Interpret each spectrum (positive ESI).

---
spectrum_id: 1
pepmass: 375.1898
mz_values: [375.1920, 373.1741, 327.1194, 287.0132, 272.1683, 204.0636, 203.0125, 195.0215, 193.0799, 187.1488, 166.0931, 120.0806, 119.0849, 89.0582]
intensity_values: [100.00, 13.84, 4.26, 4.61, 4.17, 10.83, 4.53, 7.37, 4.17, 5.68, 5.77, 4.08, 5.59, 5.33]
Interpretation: By mass alone: 120.0806 C8H10N+, 119.0849 C9H11+. RT = 2.6 min

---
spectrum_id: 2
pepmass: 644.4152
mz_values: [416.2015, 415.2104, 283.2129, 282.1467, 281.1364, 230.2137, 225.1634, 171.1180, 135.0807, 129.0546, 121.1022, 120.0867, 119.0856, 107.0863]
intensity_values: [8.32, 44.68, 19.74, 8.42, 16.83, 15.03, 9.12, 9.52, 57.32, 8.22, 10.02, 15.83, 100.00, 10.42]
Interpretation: By mass alone: 135.0807 C9H11O+, 119.0856 C9H11+, 107.0863 C8H11+. RT = 3.6 min

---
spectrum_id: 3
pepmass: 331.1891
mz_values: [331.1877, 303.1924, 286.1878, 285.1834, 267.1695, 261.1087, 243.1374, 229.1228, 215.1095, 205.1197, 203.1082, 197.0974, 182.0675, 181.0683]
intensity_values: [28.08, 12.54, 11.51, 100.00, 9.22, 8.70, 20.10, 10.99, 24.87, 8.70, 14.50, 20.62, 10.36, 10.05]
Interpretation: [M+H]+ of C20H26O4; a weak lead is Carnosol, CC(C)c1cc2c(c(O)c1O)C13CCCC(C)(C)C1CC2OC3=O or something close to it. This scan alone may not settle the call. RT = 4.2 min.
Fragment ions: 331.1877 C20H27O4+ precursor | 285.1834 C19H25O2+ | 243.1374 C16H19O2+ | 229.1228 C15H17O2+
Ranked candidates for C20H26O4 [M+H]+: Carnosol, CC(C)c1cc2c(c(O)c1O)C13CCCC(C)(C)C1CC2OC3=O 31% | CC(C)c1cc(O)c2c(c1O)C1CC3C(C)(C)CCCC23C(=O)O1 6% | other 63%

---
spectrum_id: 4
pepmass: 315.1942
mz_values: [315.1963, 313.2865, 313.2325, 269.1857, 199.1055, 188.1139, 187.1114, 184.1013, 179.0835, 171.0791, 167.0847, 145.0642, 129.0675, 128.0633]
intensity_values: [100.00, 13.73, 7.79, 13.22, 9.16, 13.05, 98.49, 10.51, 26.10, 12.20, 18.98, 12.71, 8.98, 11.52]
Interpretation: [M+H]+ of C20H26O3; a weak lead is CC(C)c1ccc2c(c1)C(=O)CC1C(C)(C(=O)O)CCCC21C or something close to it. Likely class: Prenol lipids. RT = 4.2 min.
Fragment ions: 315.1963 C20H27O3+ precursor | 187.1114 C13H15O+ | 171.0791 C12H11O+ | 167.0847 C13H11+ | 145.0642 C10H9O+
Ranked candidates for C20H26O3 [M+H]+: CC(C)c1ccc2c(c1)C(=O)CC1C(C)(C(=O)O)CCCC21C 43% | other 57%

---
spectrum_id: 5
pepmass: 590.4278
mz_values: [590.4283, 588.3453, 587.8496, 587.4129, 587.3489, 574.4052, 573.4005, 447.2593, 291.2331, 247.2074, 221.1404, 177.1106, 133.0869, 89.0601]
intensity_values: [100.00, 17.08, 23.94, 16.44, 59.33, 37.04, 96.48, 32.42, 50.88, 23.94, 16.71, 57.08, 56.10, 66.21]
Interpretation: Precursor loses NH3 to 573.4005. By mass alone: 89.0601 C4H9O2+. RT = 4.5 min

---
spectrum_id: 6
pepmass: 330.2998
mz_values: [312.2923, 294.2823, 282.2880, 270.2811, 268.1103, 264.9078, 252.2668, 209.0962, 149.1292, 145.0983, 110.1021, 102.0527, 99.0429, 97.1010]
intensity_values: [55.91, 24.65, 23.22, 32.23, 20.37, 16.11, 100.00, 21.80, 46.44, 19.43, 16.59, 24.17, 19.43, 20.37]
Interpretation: The ion is C19H40NO3+. Much of the strong signal is not assigned to this ion. RT = 4.7 min

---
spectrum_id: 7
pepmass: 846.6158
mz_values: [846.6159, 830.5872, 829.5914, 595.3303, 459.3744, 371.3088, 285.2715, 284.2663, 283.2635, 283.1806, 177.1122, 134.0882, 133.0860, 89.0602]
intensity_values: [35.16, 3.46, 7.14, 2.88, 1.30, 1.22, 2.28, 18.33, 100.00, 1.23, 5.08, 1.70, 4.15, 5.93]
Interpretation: [M+NH4]+ of C42H84O15; probably CCCCCCCCCCCCCCCC(=O)OCCOCCOCCOCCOCCOCCOCCOCCOCCOCCOCCOCCOCCO or a near isomer. Likely class: Fatty Acyls. RT = 5.4 min.
Fragment ions: 846.6159 C42H88NO15+ precursor | 829.5914 C42H85O15+ | 283.2635 C18H35O2+ | 177.1122 C8H17O4+ | 133.0860 C6H13O3+ | 89.0602 C4H9O2+
Ranked candidates for C42H84O15 [M+NH4]+: CCCCCCCCCCCCCCCC(=O)OCCOCCOCCOCCOCCOCCOCCOCCOCCOCCOCCOCCOCCO 72% | other 28%

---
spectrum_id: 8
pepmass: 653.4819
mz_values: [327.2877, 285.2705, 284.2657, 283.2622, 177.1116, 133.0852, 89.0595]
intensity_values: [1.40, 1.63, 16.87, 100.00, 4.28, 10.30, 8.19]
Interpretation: [M+H]+ of C34H68O11; a weak lead is CCCCCCCCCCCCCCCC(=O)OCCOCCOCCOCCOCCOCCOCCOCCOCCO or something close to it. RT = 5.6 min.
Fragment ions: 283.2622 C18H35O2+ | 177.1116 C8H17O4+ | 133.0852 C6H13O3+ | 89.0595 C4H9O2+
Ranked candidates for C34H68O11 [M+H]+: CCCCCCCCCCCCCCCC(=O)OCCOCCOCCOCCOCCOCCOCCOCCOCCO 64% | other 36%

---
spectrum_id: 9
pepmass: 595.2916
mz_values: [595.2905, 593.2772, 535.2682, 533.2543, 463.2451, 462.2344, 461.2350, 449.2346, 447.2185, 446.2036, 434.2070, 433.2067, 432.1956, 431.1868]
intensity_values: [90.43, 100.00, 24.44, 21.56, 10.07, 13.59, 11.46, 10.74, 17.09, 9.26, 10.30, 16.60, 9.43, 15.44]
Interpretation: Best ion formula, uncertain: C35H39N4O5+. RT = 6.3 min

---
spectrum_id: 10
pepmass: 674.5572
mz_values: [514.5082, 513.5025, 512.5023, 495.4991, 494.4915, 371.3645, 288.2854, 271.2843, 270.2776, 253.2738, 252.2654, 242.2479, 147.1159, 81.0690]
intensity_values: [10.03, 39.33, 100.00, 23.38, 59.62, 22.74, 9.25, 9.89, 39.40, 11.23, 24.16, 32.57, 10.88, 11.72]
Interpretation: Precursor loses C6H10O5 to 512.5023, C6H12O6 to 494.4915. By mass alone: 147.1159 C11H15+. RT = 6.7 min

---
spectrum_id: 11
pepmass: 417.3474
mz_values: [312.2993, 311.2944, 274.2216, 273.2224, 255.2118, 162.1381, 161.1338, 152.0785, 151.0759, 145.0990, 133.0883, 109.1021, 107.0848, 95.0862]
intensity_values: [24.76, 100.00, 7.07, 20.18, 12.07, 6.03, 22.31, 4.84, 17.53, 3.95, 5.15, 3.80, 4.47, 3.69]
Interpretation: Candidate ion formulas, none certain: C26H45N2O2+ (score 0.43, explains 53%). RT = 6.8 min

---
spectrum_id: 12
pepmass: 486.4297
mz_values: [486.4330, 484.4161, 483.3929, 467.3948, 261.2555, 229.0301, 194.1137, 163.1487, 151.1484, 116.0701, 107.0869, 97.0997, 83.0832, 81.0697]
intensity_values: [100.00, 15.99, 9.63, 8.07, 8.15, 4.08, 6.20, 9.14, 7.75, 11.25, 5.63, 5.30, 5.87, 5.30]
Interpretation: By mass alone: 163.1487 C12H19+, 151.1484 C11H19+, 116.0701 C5H10NO2+, 81.0697 C6H9+. RT = 7.1 min

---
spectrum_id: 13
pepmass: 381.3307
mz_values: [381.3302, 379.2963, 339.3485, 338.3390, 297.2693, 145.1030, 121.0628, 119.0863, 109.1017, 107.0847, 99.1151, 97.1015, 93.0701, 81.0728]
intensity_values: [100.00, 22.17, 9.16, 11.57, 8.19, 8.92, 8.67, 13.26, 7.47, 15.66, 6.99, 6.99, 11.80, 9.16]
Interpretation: By mass alone: 119.0863 C9H11+, 109.1017 C8H13+, 107.0847 C8H11+, 97.1015 C7H13+, 93.0701 C7H9+. RT = 7.5 min

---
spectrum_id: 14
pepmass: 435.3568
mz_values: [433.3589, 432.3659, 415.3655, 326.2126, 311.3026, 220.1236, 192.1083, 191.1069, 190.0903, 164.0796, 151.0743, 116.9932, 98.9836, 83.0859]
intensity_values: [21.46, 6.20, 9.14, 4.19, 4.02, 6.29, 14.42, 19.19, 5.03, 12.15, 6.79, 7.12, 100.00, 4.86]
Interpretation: Best ion formula, uncertain: C24H52O4P+. This scan alone may not settle the call. RT = 7.5 min.
Fragment ions: 98.9836 H4O4P+ | 83.0859 C6H11+
Ranked candidates for C24H51O4P [M+H]+: Tris(2-ethylhexyl)phosphate, CCCCC(CC)COP(=O)(OCC(CC)CCCC)OCC(CC)CCCC 18% | didodecyl hydrogen phosphate, CCCCCCCCCCCCOP(=O)(O)OCCCCCCCCCCCC 4% | trioctyl phosphate, CCCCCCCCOP(=O)(OCCCCCCCC)OCCCCCCCC 3% | other 75%

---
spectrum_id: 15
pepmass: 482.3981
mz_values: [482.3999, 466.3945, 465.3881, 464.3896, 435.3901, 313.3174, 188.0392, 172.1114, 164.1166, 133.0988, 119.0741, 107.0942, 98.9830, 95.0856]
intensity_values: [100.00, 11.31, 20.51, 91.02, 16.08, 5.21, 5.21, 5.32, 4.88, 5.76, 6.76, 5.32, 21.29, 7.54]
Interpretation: By mass alone: 172.1114 C12H14N+, 95.0856 C7H11+. RT = 7.9 min

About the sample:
Sample origin: Homo sapiens
Mass spectrometer: maXis
Preparation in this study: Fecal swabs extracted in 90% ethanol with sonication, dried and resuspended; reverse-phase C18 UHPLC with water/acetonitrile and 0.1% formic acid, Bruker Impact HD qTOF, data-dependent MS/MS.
Extract: 90% ethanol
Material: feces (swab extract)
Title: AMG 500 09202016
Repository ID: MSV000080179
